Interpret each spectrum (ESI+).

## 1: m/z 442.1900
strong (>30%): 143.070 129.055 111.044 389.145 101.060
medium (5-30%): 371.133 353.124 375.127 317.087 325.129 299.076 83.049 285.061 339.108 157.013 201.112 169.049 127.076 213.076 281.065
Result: By mass alone: 143.070 C7H11O3+, 129.055 C6H9O3+, 127.076 C7H11O2+, 111.044 C6H7O2+, 101.060 C5H9O2+, 83.049 C5H7O+. Candidate ion formulas, none certain: C17H32NO12+ 0.17. Retention time: 6.7 min.

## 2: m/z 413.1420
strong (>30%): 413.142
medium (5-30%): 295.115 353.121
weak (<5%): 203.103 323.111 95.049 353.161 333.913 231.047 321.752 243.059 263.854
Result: Losses from the precursor: C2H4O2 to 353.121. By mass alone: 95.049 C6H7O+. Retention time: 6.7 min.

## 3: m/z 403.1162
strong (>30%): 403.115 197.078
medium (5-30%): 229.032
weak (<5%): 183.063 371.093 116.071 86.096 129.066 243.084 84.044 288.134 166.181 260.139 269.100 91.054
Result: By mass alone: 129.066 C5H9N2O2+, 116.071 C5H10NO2+, 86.096 C5H12N+, 84.044 C4H6NO+. Retention time: 6.8 min.

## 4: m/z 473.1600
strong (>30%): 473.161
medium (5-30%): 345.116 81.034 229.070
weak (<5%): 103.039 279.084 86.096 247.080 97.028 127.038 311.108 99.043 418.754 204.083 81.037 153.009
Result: By mass alone: 103.039 C4H7O3+, 86.096 C5H12N+, 81.034 C5H5O+. Retention time: 6.8 min.

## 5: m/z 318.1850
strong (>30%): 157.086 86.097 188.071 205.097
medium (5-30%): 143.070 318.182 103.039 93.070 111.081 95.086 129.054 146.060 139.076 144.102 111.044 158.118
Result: By mass alone: 158.118 C8H16NO2+, 157.086 C8H13O3+, 144.102 C7H14NO2+, 143.070 C7H11O3+, 111.081 C7H11O+, 111.044 C6H7O2+, 103.039 C4H7O3+, 95.086 C7H11+, 93.070 C7H9+, 86.097 C5H12N+. Retention time: 6.8 min.

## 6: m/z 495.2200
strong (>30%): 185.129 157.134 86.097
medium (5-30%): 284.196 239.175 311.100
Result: By mass alone: 157.134 C8H17N2O+, 86.097 C5H12N+. Retention time: 6.8 min.

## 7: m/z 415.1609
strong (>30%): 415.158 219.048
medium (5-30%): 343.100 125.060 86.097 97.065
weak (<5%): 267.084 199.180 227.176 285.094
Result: By mass alone: 97.065 C6H9O+, 86.097 C5H12N+. Retention time: 6.8 min.

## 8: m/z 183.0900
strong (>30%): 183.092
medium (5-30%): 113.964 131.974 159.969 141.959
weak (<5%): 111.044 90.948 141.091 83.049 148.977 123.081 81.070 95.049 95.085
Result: By mass alone: 141.091 C8H13O2+, 123.081 C8H11O+, 111.044 C6H7O2+, 81.070 C6H9+. Retention time: 6.8 min.

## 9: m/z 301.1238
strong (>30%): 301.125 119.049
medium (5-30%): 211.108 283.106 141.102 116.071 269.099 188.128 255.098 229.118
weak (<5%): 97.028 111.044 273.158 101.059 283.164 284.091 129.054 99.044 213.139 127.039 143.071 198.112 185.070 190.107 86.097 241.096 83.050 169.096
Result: By mass alone: 143.071 C7H11O3+, 99.044 C5H7O2+, 97.028 C5H5O2+, 86.097 C5H12N+, 83.050 C5H7O+. Retention time: 6.8 min.

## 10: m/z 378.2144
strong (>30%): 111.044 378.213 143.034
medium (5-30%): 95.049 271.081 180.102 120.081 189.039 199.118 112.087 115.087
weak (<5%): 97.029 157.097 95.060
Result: By mass alone: 120.081 C8H10N+, 115.087 C5H11N2O+, 111.044 C6H7O2+, 95.049 C6H7O+. Retention time: 6.8 min.

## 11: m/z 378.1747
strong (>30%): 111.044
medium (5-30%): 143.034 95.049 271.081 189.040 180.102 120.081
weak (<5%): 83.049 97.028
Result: By mass alone: 120.081 C8H10N+, 111.044 C6H7O2+, 95.049 C6H7O+. Retention time: 6.8 min.

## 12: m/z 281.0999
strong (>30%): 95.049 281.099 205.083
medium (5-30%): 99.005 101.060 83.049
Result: C12H18NaO6+; most likely C12H18O6 as [M+Na]+. No structure assigned. Retention time: 6.9 min.
Peak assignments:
- m/z 83.049 C5H7O+ (C7H11NaO5 lost)
- m/z 95.049 C6H7O+ (C6H11NaO5 lost)
- m/z 99.005 C2H4NaO3+ (C10H14O3 lost)
- m/z 101.060 C5H9O2+ (C7H9NaO4 lost)
- m/z 205.083 C10H14NaO3+ (C2H4O3 lost)
- m/z 281.099 C12H18NaO6+ (precursor)

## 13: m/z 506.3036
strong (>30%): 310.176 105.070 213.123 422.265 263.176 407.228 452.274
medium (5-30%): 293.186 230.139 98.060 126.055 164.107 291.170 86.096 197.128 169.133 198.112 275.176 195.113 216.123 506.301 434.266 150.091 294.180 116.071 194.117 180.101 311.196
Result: Losses from the precursor: 3 H2O to 452.274. By mass alone: 164.107 C10H14NO+, 116.071 C5H10NO2+, 105.070 C8H9+, 98.060 C5H8NO+, 86.096 C5H12N+. Retention time: 6.9 min.

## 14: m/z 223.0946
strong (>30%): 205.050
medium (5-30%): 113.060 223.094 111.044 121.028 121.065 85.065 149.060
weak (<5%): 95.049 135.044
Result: Composition C10H16NaO4+; not identified further. This ion alone may not settle the call. Much of the strong signal is not assigned to this ion. Retention time: 6.9 min.

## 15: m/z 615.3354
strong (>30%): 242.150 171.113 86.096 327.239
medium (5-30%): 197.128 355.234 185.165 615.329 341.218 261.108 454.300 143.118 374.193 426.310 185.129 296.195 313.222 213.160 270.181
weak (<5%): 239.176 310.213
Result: By mass alone: 143.118 C7H15N2O+, 86.096 C5H12N+. Candidate ion formulas, none certain: C27H47N6O10+ 0.14. Retention time: 6.9 min.

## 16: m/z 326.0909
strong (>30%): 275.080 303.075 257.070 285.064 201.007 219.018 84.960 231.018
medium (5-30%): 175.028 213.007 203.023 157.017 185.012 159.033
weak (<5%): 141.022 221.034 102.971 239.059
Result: Reads as metal adduct ion. Retention time: 6.9 min.

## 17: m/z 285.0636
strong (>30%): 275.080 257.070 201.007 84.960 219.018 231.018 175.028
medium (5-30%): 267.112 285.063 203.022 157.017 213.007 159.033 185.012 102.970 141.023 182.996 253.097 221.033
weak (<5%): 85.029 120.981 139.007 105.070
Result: Reads as calcium adduct ion (CaC11H17O6+). Retention time: 6.9 min.

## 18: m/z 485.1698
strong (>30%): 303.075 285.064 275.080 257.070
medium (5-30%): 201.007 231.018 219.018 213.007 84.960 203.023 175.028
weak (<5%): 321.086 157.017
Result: Candidate ion formulas, none certain: C21H35KO8P+ 0.32; C20H29N4O8S+ 0.11. Retention time: 7.0 min.

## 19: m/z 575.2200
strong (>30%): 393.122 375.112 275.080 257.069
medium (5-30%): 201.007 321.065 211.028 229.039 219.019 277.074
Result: Candidate ion formulas, none certain: C26H41O10P2+ 0.08. Retention time: 7.0 min.

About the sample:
Sample origin: Serratia plymuthica
Mass spectrometer: Q-Exactive
Preparation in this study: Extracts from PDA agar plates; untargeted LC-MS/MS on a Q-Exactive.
Medium: PDA agar
Treatment: monoculture
Dataset: Fusarium - Serratia Interaction
